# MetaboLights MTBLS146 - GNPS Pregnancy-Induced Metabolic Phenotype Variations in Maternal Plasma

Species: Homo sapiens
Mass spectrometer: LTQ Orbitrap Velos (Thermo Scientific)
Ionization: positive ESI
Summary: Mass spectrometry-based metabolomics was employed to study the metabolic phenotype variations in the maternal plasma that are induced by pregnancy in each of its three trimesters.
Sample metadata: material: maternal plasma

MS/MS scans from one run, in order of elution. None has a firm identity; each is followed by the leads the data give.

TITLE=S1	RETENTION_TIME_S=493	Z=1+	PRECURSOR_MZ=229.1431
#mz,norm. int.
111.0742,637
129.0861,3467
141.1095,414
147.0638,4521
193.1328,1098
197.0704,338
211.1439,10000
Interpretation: Tentative composition C12H21O4+. This scan alone may not settle the call. Some main peaks are unassigned, so the spectrum may be mixed.

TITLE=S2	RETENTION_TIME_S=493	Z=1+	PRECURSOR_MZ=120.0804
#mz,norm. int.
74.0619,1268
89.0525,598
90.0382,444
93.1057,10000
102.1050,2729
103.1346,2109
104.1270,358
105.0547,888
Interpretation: Tentative composition C8H10N+. This scan alone may not settle the call. Some main peaks are unassigned, so the spectrum may be mixed.

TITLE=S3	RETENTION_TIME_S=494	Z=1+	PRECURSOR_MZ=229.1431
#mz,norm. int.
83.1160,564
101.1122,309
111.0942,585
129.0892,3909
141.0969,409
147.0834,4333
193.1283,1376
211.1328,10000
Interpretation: Ion C12H21O4+, likely [M+H]+ of C12H20O4; structure open.
Peaks: 211.1328 = C12H19O3+ loss of H2O

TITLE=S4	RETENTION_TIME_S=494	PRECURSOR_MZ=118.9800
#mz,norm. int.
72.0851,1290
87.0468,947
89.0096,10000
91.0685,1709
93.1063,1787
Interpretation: Likely inorganic or metal-containing ion. This scan alone may not settle the call.

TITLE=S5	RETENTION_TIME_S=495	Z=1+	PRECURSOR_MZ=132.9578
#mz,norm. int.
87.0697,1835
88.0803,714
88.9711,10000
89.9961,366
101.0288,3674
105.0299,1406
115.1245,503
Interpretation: Likely inorganic or metal-containing ion. This scan alone may not settle the call.

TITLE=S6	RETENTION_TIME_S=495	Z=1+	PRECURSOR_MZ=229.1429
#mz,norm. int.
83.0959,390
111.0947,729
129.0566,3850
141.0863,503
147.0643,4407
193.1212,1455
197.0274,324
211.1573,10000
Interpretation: Tentative composition C12H21O4+. This scan alone may not settle the call. Some main peaks are unassigned, so the spectrum may be mixed.

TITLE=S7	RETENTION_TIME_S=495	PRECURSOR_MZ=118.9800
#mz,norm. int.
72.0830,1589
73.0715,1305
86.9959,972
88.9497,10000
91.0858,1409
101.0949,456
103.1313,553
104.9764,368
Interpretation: Likely inorganic or metal-containing ion. This scan alone may not settle the call.

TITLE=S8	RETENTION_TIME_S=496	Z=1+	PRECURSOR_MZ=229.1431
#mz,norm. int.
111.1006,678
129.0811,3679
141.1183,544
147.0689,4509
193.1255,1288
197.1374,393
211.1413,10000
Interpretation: Tentative composition C12H21O4+. This scan alone may not settle the call. Some main peaks are unassigned, so the spectrum may be mixed.

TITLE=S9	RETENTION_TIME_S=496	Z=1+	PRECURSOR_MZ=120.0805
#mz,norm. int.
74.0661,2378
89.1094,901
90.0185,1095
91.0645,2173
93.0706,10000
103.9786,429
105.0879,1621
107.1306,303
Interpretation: Tentative composition C8H10N+. This scan alone may not settle the call.
Peaks: 93.0706 = C7H9+ loss of HCN

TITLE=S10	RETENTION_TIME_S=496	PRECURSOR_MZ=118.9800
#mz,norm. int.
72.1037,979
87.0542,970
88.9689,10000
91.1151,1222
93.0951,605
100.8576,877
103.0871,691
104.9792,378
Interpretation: Likely inorganic or metal-containing ion. This scan alone may not settle the call.

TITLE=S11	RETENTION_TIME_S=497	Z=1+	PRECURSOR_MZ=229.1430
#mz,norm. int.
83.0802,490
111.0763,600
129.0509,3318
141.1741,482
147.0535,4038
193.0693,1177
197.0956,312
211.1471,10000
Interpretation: Ion formula C12H21O4+; adduct and structure open. This scan alone may not settle the call. Some main peaks are unassigned, so the spectrum may be mixed.

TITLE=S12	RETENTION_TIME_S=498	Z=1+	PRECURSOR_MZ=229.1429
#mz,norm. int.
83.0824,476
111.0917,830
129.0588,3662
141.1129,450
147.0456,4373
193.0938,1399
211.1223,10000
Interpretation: Tentative composition C12H21O4+. This scan alone may not settle the call. Some main peaks are unassigned, so the spectrum may be mixed.

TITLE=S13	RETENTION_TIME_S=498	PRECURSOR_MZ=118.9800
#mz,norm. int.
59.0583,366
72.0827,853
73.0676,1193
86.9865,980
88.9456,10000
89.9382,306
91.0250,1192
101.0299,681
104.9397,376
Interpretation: Likely inorganic or metal-containing ion.

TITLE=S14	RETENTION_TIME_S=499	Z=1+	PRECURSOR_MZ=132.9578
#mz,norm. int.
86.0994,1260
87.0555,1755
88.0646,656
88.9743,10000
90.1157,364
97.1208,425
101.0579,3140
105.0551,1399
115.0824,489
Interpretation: Likely inorganic or metal-containing ion. This scan alone may not settle the call.

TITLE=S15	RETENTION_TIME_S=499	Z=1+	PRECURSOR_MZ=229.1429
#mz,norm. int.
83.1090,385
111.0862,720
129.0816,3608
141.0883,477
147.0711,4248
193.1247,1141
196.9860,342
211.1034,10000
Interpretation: Tentative composition C12H21O4+. This scan alone may not settle the call. Some main peaks are unassigned, so the spectrum may be mixed.

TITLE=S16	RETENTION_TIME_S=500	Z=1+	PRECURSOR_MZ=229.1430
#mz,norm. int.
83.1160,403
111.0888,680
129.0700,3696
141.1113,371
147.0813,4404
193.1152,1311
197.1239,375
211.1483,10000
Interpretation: Tentative composition C12H21O4+. This scan alone may not settle the call. Some main peaks are unassigned, so the spectrum may be mixed.

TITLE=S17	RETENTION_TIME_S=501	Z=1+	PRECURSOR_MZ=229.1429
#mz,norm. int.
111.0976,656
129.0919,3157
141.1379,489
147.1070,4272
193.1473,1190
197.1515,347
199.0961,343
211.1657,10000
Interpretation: Tentative composition C12H21O4+. This scan alone may not settle the call. Some main peaks are unassigned, so the spectrum may be mixed.

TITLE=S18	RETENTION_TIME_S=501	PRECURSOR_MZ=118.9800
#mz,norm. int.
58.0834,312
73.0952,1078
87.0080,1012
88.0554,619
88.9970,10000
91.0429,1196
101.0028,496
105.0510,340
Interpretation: Likely inorganic or metal-containing ion. This scan alone may not settle the call.

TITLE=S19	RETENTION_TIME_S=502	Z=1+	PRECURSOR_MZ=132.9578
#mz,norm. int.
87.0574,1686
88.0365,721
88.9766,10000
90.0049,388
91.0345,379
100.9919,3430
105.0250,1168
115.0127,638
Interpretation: Likely inorganic or metal-containing ion. This scan alone may not settle the call.
